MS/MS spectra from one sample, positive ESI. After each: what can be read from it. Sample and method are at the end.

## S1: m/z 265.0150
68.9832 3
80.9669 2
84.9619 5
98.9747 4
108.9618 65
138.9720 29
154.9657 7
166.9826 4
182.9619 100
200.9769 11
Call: Reads as inorganic or metal-containing ion. tR 34 s.

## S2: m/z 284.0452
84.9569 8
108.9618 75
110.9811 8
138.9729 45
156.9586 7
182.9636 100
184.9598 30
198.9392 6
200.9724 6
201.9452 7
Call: Reads as inorganic or metal-containing ion. tR 34 s.

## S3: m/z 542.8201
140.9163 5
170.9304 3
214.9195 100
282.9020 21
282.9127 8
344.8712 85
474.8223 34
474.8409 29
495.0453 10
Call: Reads as inorganic or metal-containing ion. tR 37 s.

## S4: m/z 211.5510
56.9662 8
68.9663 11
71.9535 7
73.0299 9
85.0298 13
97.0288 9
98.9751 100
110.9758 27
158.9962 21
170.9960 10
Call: No formula scored well. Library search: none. tR 38 s.

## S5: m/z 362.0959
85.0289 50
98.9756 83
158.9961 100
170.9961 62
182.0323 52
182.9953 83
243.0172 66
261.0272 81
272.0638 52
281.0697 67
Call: Precursor loses C6H12O6 to 182.0323. By mass alone: 85.0289 C4H5O2+. No formula scored well. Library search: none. tR 38 s.

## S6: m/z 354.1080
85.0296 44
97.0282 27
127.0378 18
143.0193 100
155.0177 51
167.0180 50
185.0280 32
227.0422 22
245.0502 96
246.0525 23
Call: By mass alone: 85.0296 C4H5O2+. No formula scored well. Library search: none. tR 39 s.

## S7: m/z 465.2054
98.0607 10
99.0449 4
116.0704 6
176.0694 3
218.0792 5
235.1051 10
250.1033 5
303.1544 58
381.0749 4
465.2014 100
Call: Precursor loses C6H10O5 to 303.1544. By mass alone: 116.0704 C5H10NO2+. No formula scored well. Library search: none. tR 41 s.

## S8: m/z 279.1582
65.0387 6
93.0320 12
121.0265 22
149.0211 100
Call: Ion formula C16H23O4+; adduct and structure open. Some main peaks are unassigned, so the spectrum may be mixed. tR 43 s.

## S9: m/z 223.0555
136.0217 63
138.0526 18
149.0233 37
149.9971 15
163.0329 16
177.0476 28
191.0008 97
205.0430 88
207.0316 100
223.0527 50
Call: No formula scored well. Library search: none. tR 135 s.

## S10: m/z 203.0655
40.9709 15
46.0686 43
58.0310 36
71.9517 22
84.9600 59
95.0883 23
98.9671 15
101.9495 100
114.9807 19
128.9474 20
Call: No formula scored well. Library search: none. tR 138 s.

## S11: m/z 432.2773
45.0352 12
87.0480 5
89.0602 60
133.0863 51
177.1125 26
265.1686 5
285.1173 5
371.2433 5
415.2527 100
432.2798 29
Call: [M+NH4]+ of C18H38O10, probably Nonaethylene glycol, OCCOCCOCCOCCOCCOCCOCCOCCOCCO. Likely class: Organooxygen compounds. tR 143 s.
Chance of each structure for C18H38O10 [M+NH4]+: Nonaethylene glycol, OCCOCCOCCOCCOCCOCCOCCOCCOCCO 0.78; something else 0.22
Assigned peaks: 89.0602 C4H9O2+ from *CCOCCO; 133.0863 C6H13O3+ from *CCOCCOCCO; 177.1125 C8H17O4+ from *CCOCCOCCOCCO; 415.2527 C18H39O10+ loss of NH3; 432.2798 precursor

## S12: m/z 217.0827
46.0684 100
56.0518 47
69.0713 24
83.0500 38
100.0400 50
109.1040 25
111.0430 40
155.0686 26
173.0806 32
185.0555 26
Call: Ion formula probably C11H14NaO3+. Another ion of the same compound would help confirm this. Some main peaks are unassigned, so the spectrum may be mixed. tR 166 s.

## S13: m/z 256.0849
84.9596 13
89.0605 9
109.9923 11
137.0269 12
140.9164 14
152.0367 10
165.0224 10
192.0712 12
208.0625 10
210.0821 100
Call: Likely calcium adduct ion: CaC10H18NO4+. tR 168 s.

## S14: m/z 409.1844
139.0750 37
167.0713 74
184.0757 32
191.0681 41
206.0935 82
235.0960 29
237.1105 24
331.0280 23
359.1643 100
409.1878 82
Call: No formula scored well. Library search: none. tR 205 s.

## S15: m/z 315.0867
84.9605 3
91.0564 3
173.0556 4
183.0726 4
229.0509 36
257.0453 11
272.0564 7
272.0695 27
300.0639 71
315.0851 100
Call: Tentatively Ermanin, COc1ccc(-c2oc3cc(O)cc(O)c3c(=O)c2OC)cc1 or a related isomer (C17H14O6, [M+H]+). Likely class: Flavonoids. tR 208 s.
Chance of each structure for C17H14O6 [M+H]+: Pilloin, COc1cc(O)c2c(=O)cc(-c3ccc(OC)c(O)c3)oc2c1 0.05; Ermanin, COc1ccc(-c2oc3cc(O)cc(O)c3c(=O)c2OC)cc1 0.05; Velutin, COc1cc(O)c2c(=O)cc(-c3ccc(O)c(OC)c3)oc2c1 0.04; Jaranol, COc1cc(O)c2c(=O)c(OC)c(-c3ccc(O)cc3)oc2c1 0.04; COc1ccc(-c2oc3cc(OC)cc(O)c3c(=O)c2O)cc1 0.03; something else 0.79
Assigned peaks: 229.0509 C13H9O4+ loss of C4H6O2; 257.0453 C14H9O5+ loss of C3H6O; 315.0851 precursor

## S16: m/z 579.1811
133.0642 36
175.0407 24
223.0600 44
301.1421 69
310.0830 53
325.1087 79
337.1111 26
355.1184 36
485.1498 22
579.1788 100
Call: Formula candidates: C26H31N2O13+, score 0.12. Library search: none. tR 235 s.

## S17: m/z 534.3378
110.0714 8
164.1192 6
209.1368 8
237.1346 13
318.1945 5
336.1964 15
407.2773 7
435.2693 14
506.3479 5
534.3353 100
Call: Ion C26H44N7O5+, likely [M+H]+ of C26H43N7O5; structure open. tR 236 s.
Chance of each structure for C26H43N7O5 [M+H]+: CC(C)C1NC(=O)C(Cc2cnc[nH]2)NC(=O)C(C(C)C)NC(=O)C(C(C)C)NC(=O)C(C(C)C)NC1=O (in silico) 0.22; something else 0.78
Assigned peaks: 110.0714 C5H8N3+; 164.1192 C9H14N3+; 237.1346 C11H17N4O2+; 318.1945 C16H24N5O2+; 336.1964 C11H26N7O5+; 435.2693 C21H35N6O4+ loss of C5H9NO; 506.3479 C25H44N7O4+ loss of CO; 534.3353 precursor

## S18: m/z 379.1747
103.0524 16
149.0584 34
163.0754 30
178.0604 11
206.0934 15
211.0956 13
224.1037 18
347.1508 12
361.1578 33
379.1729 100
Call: Ion formula probably C20H27O7+. tR 240 s.

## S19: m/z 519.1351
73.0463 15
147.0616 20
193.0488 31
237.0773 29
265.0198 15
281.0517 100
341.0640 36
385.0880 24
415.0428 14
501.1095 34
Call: Reads as siloxane background ion. This scan alone may not settle the call. tR 241 s.

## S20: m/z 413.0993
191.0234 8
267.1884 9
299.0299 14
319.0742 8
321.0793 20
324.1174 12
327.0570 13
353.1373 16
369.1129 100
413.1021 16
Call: Formula candidates: C17H21N2O8S+, score 0.12. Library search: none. tR 248 s.

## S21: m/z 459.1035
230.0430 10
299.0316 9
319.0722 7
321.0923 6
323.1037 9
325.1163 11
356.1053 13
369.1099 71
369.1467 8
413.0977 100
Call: Precursor loses CH2O2 to 413.0977. Formula candidates: C22H23N2O5S2+, score 0.35. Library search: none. tR 249 s.

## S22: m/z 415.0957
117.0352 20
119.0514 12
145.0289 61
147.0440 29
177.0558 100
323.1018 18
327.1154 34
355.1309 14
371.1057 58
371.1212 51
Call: Precursor loses CO2 to 371.1057. Formula candidates: C20H19N2O6S+, score 0.25. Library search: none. tR 249 s.

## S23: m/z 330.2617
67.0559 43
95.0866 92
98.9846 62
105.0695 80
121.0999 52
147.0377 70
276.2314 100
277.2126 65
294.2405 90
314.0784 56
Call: Ion formula probably C18H36NO4+. tR 255 s.
Assigned peaks: 95.0866 C7H11+; 105.0695 C8H9+; 121.0999 C9H13+; 276.2314 C18H30NO+ loss of 3 H2O; 294.2405 C18H32NO2+ loss of 2 H2O

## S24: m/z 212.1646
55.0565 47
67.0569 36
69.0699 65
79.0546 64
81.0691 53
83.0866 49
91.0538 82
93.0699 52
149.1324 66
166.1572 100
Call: Ion formula C12H22NO2+; adduct and structure open. tR 264 s.
Assigned peaks: 69.0699 C5H9+; 79.0546 C6H7+; 81.0691 C6H9+; 83.0866 C6H11+; 91.0538 C7H7+; 93.0699 C7H9+; 149.1324 C11H17+ loss of CH5NO2

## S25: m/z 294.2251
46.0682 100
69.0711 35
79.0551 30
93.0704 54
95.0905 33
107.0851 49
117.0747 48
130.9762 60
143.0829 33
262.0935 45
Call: By mass alone: 93.0704 C7H9+, 79.0551 C6H7+, 69.0711 C5H9+. No formula scored well. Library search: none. tR 266 s.

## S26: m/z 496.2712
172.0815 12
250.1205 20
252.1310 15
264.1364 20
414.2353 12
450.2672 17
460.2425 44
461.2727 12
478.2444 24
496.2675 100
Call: Precursor loses CH2O2 to 450.2672. No formula scored well. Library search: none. tR 270 s.

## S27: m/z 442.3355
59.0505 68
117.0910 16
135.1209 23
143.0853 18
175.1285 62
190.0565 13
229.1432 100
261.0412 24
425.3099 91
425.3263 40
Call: [M+NH4]+ of C21H44O8; best candidate, uncertain: PPG (7), CC(O)COC(C)COC(C)COC(C)COC(C)COC(C)COC(C)CO. tR 276 s.
Assigned peaks: 59.0505 C3H7O+; 117.0910 C6H13O2+; 143.0853 C11H11+; 229.1432 C12H21O4+; 425.3099 C21H45O8+ loss of NH3

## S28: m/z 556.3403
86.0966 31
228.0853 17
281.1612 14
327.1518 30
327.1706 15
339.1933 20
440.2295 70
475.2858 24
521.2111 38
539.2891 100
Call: By mass alone: 86.0966 C5H12N+. Commonly read as 86.0966 (leucine or isoleucine immonium), though other structures fit. No formula scored well. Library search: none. tR 281 s.

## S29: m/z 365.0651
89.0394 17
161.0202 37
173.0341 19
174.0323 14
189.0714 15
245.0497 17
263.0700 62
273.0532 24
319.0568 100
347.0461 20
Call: Ion formula C20H13O7+; adduct and structure open. tR 284 s.

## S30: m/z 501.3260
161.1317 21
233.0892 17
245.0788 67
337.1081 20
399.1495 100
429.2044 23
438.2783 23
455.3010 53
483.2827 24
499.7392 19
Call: No formula scored well. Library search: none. tR 287 s.

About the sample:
Source given for the study: unidentified soil organisms
Acquired on: TripleTOF 5600
Material: soil
Method: positive mode, TripleTOF 5600
Title: Nitrogen deposition soil samples
Accession: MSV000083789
